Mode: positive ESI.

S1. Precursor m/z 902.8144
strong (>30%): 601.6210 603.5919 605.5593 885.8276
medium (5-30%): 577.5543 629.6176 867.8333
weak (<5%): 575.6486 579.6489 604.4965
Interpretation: Tentative composition C57H108NO6+. A better scan would help confirm this. Observed at 1703 s.

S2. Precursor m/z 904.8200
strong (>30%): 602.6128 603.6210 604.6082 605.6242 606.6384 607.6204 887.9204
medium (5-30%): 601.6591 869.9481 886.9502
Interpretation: Composition C57H108NO6+; not identified further. What was isolated is the M+2 isotope of that ion. Observed at 1702 s.

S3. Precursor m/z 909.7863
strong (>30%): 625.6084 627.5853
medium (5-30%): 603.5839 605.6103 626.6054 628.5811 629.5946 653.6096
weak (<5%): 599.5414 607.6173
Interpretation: Composition C57H106NaO6+; not identified further. A better scan would help confirm this. Observed at 1732 s.

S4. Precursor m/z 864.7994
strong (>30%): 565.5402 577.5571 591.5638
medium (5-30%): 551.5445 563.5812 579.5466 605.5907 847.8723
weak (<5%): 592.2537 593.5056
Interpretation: Tentative composition C54H106NO6+. (p = 0.75). Observed at 1713 s.
Peaks: 577.5571 C38H73O3+

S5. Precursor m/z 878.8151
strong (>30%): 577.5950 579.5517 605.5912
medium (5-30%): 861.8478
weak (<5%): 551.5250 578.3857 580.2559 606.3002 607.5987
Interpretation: Tentative composition C55H108NO6+. A better scan would help confirm this. Observed at 1732 s.

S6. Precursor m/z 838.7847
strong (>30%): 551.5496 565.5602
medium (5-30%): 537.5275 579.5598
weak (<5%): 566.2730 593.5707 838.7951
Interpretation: Composition C52H104NO6+; not identified further. Observed at 1707 s.

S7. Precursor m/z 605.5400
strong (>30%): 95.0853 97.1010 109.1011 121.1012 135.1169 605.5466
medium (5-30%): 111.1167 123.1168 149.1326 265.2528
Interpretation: Tentative composition C39H71O4+. Observed at 1696 s.

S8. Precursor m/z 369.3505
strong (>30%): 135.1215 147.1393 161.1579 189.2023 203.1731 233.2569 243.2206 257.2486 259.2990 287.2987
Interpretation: Tentative composition C27H45+. A better scan would help confirm this. Much of the strong signal is not assigned to this ion. Observed at 1727 s.

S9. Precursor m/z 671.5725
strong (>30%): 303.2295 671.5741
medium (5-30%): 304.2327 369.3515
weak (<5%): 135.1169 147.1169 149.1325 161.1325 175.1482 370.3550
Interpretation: A weak lead: CE 18:2, C45H76O2, [M+Na]+. (p = 0.57). Observed at 1711 s.
Peaks: 147.1169 C11H15+; 161.1325 C12H17+; 303.2295 C18H32NaO2+; 369.3515 C27H45+; 671.5741 C45H76NaO2+ precursor

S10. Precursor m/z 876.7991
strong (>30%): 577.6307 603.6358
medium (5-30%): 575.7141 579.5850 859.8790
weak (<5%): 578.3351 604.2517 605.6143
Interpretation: Composition C55H106NO6+; not identified further. A better scan would help confirm this. Observed at 1697 s.

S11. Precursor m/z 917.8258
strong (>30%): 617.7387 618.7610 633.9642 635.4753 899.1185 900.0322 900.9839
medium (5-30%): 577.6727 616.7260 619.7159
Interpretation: Tentative composition C57H109N2O6+. A better scan would help confirm this. Observed at 1692 s.

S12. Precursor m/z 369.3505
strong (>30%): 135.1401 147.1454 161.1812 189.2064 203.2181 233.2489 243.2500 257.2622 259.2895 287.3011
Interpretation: Composition C27H45+; not identified further. A better scan would help confirm this. Much of the strong signal is not assigned to this ion. Observed at 1711 s.

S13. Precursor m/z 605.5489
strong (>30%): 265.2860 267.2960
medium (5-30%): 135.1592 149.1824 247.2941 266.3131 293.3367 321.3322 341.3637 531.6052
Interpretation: Tentative composition C39H73O4+. A better scan would help confirm this. Observed at 1726 s.

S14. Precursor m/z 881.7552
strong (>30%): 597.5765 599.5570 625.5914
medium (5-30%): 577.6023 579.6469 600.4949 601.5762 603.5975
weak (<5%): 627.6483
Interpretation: Composition C55H102NaO6+; not identified further. A better scan would help confirm this. Observed at 1706 s.

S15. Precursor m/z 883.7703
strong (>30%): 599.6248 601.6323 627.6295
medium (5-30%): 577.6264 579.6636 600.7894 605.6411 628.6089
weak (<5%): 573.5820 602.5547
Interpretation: Composition C55H104NaO6+; not identified further. A better scan would help confirm this. Observed at 1726 s.

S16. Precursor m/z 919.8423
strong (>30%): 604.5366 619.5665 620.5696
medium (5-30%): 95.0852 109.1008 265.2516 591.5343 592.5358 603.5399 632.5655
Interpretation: Tentative composition C57H111N2O6+. This ion alone may not settle the call. Observed at 1736 s.

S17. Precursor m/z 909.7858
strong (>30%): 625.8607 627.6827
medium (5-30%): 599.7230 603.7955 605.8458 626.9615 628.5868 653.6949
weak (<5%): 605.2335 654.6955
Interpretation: Composition C57H106NaO6+; not identified further. A better scan would help confirm this. Observed at 1724 s.

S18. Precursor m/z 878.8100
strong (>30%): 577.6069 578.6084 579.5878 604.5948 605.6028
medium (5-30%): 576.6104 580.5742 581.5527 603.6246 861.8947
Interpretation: Tentative composition C55H106NO6+. What was isolated is the M+2 isotope of that ion. Observed at 1700 s.

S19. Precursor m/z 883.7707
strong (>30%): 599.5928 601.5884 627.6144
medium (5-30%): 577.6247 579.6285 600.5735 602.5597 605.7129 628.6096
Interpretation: Composition C55H104NaO6+; not identified further. A better scan would help confirm this. Observed at 1734 s.

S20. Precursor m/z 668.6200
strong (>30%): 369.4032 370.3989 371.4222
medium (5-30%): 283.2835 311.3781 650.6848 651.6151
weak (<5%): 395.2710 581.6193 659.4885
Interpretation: Tentative composition C41H82NO5+. A better scan would help confirm this. Observed at 1713 s.

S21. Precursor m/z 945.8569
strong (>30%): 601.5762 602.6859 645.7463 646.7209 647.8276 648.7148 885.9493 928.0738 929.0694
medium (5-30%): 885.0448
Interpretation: Tentative composition C59H113N2O6+. This ion alone may not settle the call. Observed at 1728 s.

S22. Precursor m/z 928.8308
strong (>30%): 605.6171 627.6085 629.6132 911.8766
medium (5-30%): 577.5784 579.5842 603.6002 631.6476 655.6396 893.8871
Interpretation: Tentative composition C59H110NO6+. A better scan would help confirm this. Observed at 1709 s.

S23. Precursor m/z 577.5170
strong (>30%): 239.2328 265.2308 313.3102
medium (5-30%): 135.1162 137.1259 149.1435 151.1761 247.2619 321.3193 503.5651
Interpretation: Composition C37H69O4+; not identified further. A better scan would help confirm this. Observed at 1700 s.

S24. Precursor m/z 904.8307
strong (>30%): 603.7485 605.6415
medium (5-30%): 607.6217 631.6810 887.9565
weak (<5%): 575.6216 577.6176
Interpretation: Tentative composition C57H110NO6+. A better scan would help confirm this. Observed at 1732 s.

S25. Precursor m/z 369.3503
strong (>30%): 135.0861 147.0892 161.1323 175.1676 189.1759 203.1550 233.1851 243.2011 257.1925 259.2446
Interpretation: Composition C27H45+; not identified further. A better scan would help confirm this. Much of the strong signal is not assigned to this ion. Observed at 1701 s.

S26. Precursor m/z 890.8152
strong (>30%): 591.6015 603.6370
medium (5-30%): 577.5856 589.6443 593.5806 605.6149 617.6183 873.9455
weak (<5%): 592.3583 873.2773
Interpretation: Tentative composition C56H108NO6+. Much of the strong signal is not assigned to this ion. Observed at 1713 s.

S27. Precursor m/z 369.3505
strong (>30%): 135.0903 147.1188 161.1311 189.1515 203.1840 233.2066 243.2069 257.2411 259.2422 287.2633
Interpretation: Tentative composition C27H45+. A better scan would help confirm this. Much of the strong signal is not assigned to this ion. Observed at 1736 s.

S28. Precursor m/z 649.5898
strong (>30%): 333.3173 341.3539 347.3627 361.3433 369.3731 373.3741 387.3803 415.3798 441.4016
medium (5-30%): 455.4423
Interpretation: Tentative composition C45H77O2+. A better scan would help confirm this. Much of the strong signal is not assigned to this ion. Observed at 1717 s.

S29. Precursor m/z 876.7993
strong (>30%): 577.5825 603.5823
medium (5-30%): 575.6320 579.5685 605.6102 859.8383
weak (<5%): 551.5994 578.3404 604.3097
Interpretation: Composition C55H106NO6+; not identified further. A better scan would help confirm this. Observed at 1709 s.

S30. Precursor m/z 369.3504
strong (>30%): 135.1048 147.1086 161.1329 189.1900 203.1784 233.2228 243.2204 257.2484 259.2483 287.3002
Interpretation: Composition C27H45+; not identified further. A better scan would help confirm this. Much of the strong signal is not assigned to this ion. Observed at 1719 s.

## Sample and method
Mass spectrometer: LTQ Velos ETD
Preparation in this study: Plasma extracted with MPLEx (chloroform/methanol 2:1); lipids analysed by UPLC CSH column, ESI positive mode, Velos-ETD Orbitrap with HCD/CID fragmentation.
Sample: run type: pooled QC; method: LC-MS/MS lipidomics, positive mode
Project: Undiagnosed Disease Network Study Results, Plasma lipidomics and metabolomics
